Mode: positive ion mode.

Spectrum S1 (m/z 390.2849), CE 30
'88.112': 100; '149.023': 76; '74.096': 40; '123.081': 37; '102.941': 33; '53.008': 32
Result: Ion formula probably C20H40NO6+. This scan alone may not settle the call. The spectrum may be mixed. RT = 27.1 min.
Peaks:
  149.023: C8H5O3+
  123.081: C8H11O+
  88.112: C5H14N+
  74.096: C4H12N+

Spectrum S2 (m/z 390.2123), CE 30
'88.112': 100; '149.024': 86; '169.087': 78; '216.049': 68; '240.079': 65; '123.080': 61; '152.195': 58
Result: Ion formula probably C18H32NO8+. This scan alone may not settle the call. The spectrum may be mixed. RT = 27.1 min.
Peaks:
  169.087: C9H13O3+
  149.024: C8H5O3+
  123.080: C8H11O+

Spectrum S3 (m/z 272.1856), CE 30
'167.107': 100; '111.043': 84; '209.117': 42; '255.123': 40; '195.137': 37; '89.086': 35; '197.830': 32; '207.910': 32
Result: Ion formula probably C14H26NO4+. The spectrum may be mixed. RT = 27.1 min.
Peaks:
  209.117: C12H17O3+
  195.137: C12H19O2+
  167.107: C10H15O2+
  111.043: C6H7O2+

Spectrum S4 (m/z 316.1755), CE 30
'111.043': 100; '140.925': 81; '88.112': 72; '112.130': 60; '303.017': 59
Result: The ion is C15H26NO6+. This scan alone may not settle the call. Some main peaks are unassigned, so the spectrum may be mixed. The spectrum may be mixed. RT = 27.1 min

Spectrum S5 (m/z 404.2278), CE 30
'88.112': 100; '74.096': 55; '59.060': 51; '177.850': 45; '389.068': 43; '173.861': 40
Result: Ion formula probably C19H34NO8+. This ion alone may not settle the call. Some main peaks are unassigned, so the spectrum may be mixed. The spectrum may be mixed. RT = 27.1 min

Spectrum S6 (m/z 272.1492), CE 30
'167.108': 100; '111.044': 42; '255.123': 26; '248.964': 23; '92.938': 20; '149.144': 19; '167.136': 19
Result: Ion formula probably C13H22NO5+. This scan alone may not settle the call. RT = 27.2 min

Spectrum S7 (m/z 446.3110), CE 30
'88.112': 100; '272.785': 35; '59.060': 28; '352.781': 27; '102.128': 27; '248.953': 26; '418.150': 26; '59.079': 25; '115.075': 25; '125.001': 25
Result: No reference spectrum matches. No formula scored well. Small ions: 102.128 C6H16N+, 88.112 C5H14N+, 59.060 C2H7N2+. The spectrum may be mixed. RT = 27.1 min

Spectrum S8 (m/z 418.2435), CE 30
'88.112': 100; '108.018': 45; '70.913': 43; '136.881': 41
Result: Ion formula probably C20H36NO8+. This ion alone may not settle the call. Some main peaks are unassigned, so the spectrum may be mixed. The spectrum may be mixed. RT = 27.1 min

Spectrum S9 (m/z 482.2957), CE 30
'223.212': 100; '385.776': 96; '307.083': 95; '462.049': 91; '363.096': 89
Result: Ion formula probably C22H44NO10+. This ion alone may not settle the call. Some main peaks are unassigned, so the spectrum may be mixed. RT = 27.2 min

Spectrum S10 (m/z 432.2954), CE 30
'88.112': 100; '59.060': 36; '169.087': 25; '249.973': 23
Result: Ion formula probably C22H42NO7+. This scan alone may not settle the call. The spectrum may be mixed. RT = 27.2 min.
Peaks:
  169.087: C9H13O3+
  88.112: C5H14N+

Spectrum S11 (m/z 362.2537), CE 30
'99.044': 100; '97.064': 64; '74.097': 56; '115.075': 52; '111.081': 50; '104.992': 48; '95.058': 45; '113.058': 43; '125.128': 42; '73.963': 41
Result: Ion formula probably C18H36NO6+. The spectrum may be mixed. RT = 27.1 min.
Peaks:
  115.075: C6H11O2+
  111.081: C7H11O+
  99.044: C5H7O2+
  97.064: C6H9O+
  74.097: C4H12N+

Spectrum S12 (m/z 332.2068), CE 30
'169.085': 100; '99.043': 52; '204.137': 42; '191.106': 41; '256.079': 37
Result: The ion is C16H30NO6+. This scan alone may not settle the call. RT = 27.1 min.
Peaks:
  169.085: C9H13O3+
  99.043: C5H7O2+

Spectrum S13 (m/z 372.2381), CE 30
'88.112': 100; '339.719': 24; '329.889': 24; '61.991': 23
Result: Ion formula probably C19H34NO6+. This scan alone may not settle the call. The spectrum may be mixed. RT = 27.1 min.
Peaks:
  88.112: C5H14N+

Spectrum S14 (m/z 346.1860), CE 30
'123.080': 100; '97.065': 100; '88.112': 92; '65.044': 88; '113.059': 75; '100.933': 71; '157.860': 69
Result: Ion formula probably C16H28NO7+. The spectrum may be mixed. RT = 27.1 min.
Peaks:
  123.080: C8H11O+
  113.059: C6H9O2+
  97.065: C6H9O+
  88.112: C5H14N+

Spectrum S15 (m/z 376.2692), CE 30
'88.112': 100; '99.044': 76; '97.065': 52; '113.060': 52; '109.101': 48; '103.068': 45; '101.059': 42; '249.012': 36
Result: The ion is C19H38NO6+. This scan alone may not settle the call. The spectrum may be mixed. RT = 27.1 min.
Peaks:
  113.060: C6H9O2+
  109.101: C8H13+
  101.059: C5H9O2+
  99.044: C5H7O2+
  97.065: C6H9O+
  88.112: C5H14N+

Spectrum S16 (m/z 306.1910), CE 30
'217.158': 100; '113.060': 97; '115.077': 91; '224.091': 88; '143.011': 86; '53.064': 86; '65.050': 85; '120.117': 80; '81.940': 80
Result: Ion formula probably C14H28NO6+. This scan alone may not settle the call. Some main peaks are unassigned, so the spectrum may be mixed. RT = 27.1 min

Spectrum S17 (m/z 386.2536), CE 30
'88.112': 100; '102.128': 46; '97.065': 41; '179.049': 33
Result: Ion formula probably C20H36NO6+. The spectrum may be mixed. RT = 27.1 min.
Peaks:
  179.049: C13H7O+
  102.128: C6H16N+
  97.065: C6H9O+
  88.112: C5H14N+

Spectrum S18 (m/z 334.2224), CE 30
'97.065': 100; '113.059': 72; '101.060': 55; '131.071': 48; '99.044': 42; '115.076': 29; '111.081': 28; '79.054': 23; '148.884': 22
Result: Likely formula C16H28O6 ([M+NH4]+, ion C16H32NO6+). The spectrum may be mixed. RT = 27.1 min.
Peaks:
  131.071: C6H11O3+
  115.076: C6H11O2+
  113.059: C6H9O2+
  111.081: C7H11O+
  101.060: C5H9O2+
  99.044: C5H7O2+
  97.065: C6H9O+
  79.054: C6H7+

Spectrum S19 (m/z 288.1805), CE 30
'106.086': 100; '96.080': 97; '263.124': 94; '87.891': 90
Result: Ion formula probably C14H26NO5+. RT = 27.1 min.
Peaks:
  106.086: C4H12NO2+
  96.080: C6H10N+

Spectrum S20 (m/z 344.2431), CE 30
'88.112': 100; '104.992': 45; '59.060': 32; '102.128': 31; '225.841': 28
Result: Ion formula probably C18H34NO5+. This scan alone may not settle the call. The spectrum may be mixed. RT = 27.1 min.
Peaks:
  102.128: C6H16N+
  88.112: C5H14N+

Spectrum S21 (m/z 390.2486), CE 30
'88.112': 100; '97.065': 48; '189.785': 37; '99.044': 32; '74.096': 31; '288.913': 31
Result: Ion formula probably C19H36NO7+. This scan alone may not settle the call. RT = 27.1 min.
Peaks:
  99.044: C5H7O2+
  97.065: C6H9O+
  88.112: C5H14N+
  74.096: C4H12N+

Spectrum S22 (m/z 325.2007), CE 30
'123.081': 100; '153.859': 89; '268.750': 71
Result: Ion formula probably C18H29O5+. This ion alone may not settle the call. RT = 27.2 min

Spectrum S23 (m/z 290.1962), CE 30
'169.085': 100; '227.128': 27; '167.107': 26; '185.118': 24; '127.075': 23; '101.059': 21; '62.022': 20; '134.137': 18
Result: Likely formula C14H24O5 ([M+NH4]+, ion C14H28NO5+). Some main peaks are unassigned, so the spectrum may be mixed. RT = 27.1 min

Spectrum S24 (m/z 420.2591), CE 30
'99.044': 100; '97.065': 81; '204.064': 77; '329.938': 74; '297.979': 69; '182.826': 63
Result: Ion formula probably C20H38NO8+. This scan alone may not settle the call. RT = 27.1 min

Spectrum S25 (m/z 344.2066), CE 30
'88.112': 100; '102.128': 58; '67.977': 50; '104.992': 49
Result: Ion formula probably C17H30NO6+. This scan alone may not settle the call. The spectrum may be mixed. RT = 27.2 min.
Peaks:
  102.128: C6H16N+
  88.112: C5H14N+

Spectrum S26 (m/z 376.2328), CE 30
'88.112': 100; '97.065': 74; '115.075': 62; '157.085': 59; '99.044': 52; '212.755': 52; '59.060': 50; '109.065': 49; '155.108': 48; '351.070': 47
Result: Ion formula probably C18H34NO7+. This scan alone may not settle the call. RT = 27.2 min.
Peaks:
  157.085: C8H13O3+
  115.075: C6H11O2+
  109.065: C7H9O+
  99.044: C5H7O2+
  97.065: C6H9O+
  88.112: C5H14N+

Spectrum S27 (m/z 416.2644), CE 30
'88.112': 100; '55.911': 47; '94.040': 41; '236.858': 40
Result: Ion formula probably C21H38NO7+. This scan alone may not settle the call. The spectrum may be mixed. RT = 27.1 min

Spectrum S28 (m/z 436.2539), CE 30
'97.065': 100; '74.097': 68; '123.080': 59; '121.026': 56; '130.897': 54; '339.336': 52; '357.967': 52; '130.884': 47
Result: Ion formula probably C20H38NO9+. This scan alone may not settle the call. Some main peaks are unassigned, so the spectrum may be mixed. RT = 27.2 min

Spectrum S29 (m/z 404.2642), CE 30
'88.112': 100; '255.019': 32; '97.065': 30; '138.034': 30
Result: Ion formula probably C20H38NO7+. RT = 27.1 min.
Peaks:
  97.065: C6H9O+
  88.112: C5H14N+

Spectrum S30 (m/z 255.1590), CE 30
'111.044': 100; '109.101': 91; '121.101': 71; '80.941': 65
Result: Ion formula probably C14H23O4+. The spectrum may be mixed. RT = 27.1 min.
Peaks:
  121.101: C9H13+
  111.044: C6H7O2+
  109.101: C8H13+

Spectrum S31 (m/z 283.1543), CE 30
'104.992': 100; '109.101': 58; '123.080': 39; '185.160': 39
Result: The ion is C15H23O5+. May be an in-source fragment. Some main peaks are unassigned, so the spectrum may be mixed. The spectrum may be mixed. RT = 27.1 min

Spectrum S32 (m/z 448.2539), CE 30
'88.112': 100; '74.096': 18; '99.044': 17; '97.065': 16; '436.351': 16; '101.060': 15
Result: Ion formula probably C21H38NO9+. The spectrum may be mixed. RT = 27.2 min.
Peaks:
  101.060: C5H9O2+
  99.044: C5H7O2+
  97.065: C6H9O+
  88.112: C5H14N+
  74.096: C4H12N+

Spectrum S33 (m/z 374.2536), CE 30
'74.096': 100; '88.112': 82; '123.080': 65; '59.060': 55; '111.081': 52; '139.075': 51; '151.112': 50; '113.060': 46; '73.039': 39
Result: Ion formula probably C19H36NO6+. The spectrum may be mixed. RT = 27.1 min.
Peaks:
  151.112: C10H15O+
  139.075: C8H11O2+
  123.080: C8H11O+
  113.060: C6H9O2+
  111.081: C7H11O+
  88.112: C5H14N+
  74.096: C4H12N+

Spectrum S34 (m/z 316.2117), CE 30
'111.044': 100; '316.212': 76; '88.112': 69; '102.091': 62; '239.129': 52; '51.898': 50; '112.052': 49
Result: Ion formula probably C16H30NO5+. The spectrum may be mixed. RT = 27.1 min.
Peaks:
  316.212: C16H30NO5+ precursor
  111.044: C6H7O2+
  102.091: C5H12NO+
  88.112: C5H14N+

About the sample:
Source: Caenorhabditis elegans
Mass spectrometer: Thermo Orbitrap ID-X Tribrid
Genotype: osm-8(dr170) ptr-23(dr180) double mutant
Time: day 1 adult
Method: positive mode lipidomics, C18
Material: whole worms (day 1 adults)
Medium: NGM plates with OP50, 51 mM NaCl
This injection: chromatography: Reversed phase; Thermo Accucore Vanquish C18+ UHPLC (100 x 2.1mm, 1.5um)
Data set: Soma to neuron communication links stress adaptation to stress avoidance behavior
